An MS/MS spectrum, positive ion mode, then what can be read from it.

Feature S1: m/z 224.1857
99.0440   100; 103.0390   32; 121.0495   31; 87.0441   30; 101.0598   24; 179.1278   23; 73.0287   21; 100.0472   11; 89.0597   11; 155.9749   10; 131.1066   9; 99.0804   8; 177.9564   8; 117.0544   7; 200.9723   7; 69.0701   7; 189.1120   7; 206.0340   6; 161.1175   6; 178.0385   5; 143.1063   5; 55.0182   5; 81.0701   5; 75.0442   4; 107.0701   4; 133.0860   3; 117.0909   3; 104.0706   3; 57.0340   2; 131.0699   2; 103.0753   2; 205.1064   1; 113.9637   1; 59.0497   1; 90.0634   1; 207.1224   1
Best ion formula, uncertain: C10H26NO4+. Another ion of the same compound would help confirm this. Retention 0.8 min.
Annotated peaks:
- 55.0182 C3H3O+ loss of C7H23NO3
- 69.0701 C5H9+ loss of C5H17NO4
- 73.0287 C3H5O2+ loss of C7H21NO2
- 75.0442 C3H7O2+ loss of C7H19NO2
- 81.0701 C6H9+ loss of C4H17NO4
- 87.0441 C4H7O2+ loss of C6H19NO2
- 89.0597 C4H9O2+ loss of C6H17NO2
- 99.0440 C5H7O2+ loss of C5H19NO2
- 99.0804 C6H11O+ loss of C4H15NO3
- 101.0598 C5H9O2+ loss of C5H17NO2
- 103.0390 C4H7O3+ loss of C6H19NO
- 117.0544 C5H9O3+ loss of C5H17NO
- 121.0495 C4H9O4+ loss of C6H17N
- 131.1066 C7H15O2+ loss of C3H11NO2
- 143.1063 C8H15O2+ loss of C2H11NO2
- 161.1175 C8H17O3+ loss of C2H9NO
- 179.1278 C8H19O4+ loss of C2H7N

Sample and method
Source given for the study: environmental samples
MS platform: Q Exactive
Preparation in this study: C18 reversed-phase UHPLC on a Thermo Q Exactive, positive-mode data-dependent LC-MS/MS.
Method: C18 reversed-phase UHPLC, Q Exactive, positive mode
Title: EMP 500 Metabolomics
Repository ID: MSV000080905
